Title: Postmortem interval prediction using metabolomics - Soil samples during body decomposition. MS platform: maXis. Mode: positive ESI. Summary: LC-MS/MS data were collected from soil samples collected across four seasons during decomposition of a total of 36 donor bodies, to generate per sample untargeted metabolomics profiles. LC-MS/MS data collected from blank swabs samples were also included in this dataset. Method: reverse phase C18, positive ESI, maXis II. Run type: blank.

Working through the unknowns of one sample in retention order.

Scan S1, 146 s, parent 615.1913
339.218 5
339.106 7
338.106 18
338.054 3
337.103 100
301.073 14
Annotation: Tentative formulas, best first: C27H35O16+ (score 0.46, explains 79%).

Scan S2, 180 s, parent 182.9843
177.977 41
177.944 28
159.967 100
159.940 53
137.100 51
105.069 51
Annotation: Likely inorganic or metal-containing ion. A better scan would help confirm this. Estimated probability 0.77.

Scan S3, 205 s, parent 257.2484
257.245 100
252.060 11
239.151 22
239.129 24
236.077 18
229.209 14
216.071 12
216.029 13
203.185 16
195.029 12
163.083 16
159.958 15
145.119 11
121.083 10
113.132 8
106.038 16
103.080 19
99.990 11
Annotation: Tentative composition C16H33O2+. A better scan would help confirm this. Some main peaks are unassigned, so the spectrum may be mixed.

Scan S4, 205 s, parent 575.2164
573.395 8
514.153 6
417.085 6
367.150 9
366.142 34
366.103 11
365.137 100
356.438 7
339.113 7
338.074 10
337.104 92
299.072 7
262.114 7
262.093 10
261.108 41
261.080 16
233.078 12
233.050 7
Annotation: Ion C31H36NaO9+, likely [M+Na]+ of C31H36O9; structure open. A better scan would help confirm this. Estimated probability 0.72.

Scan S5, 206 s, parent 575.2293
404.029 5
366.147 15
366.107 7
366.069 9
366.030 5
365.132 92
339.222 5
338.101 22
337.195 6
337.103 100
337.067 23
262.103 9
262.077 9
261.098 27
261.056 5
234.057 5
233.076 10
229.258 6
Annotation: Ion C31H36NaO9+, likely [M+Na]+ of C31H36O9; structure open. A better scan would help confirm this. Estimated probability 0.71.

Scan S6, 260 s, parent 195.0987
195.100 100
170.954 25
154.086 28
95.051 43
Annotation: Tentative composition C11H15O3+. A better scan would help confirm this.

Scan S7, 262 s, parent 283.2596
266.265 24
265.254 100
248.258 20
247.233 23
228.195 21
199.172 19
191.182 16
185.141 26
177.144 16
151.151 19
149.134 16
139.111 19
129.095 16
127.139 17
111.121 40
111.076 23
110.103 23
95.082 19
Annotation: Tentative composition C18H35O2+. A better scan would help confirm this. Some main peaks are unassigned, so the spectrum may be mixed.

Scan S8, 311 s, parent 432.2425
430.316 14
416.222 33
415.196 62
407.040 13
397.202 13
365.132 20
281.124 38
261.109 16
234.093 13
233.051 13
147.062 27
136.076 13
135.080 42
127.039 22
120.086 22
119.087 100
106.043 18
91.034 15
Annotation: Tentative composition C24H35ClN3O2+. This ion alone may not settle the call. Some main peaks are unassigned, so the spectrum may be mixed.

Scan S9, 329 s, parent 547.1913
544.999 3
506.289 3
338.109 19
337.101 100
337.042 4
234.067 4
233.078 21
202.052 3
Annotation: Tentative formulas, best first: C26H31N2O11+ (score 0.10, explains 72%).

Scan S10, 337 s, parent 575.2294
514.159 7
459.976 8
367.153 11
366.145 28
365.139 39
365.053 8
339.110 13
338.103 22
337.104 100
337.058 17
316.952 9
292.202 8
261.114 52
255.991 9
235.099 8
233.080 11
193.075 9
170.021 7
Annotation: Tentative composition C31H36NaO9+. A better scan would help confirm this. Estimated probability 0.69.

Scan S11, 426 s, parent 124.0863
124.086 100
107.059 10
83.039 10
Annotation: Tentative composition C6H10N3+. Possibly formed in the source. Estimated probability 0.82.

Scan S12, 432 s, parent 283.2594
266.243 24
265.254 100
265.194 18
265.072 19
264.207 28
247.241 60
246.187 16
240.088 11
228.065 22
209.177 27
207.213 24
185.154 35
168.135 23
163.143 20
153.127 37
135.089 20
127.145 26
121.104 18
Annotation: Tentative composition C18H35O2+.

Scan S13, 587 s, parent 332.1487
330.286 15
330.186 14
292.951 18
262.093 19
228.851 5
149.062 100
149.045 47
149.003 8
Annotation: The ion is C18H22NO5+. A better scan would help confirm this. Some main peaks are unassigned, so the spectrum may be mixed.
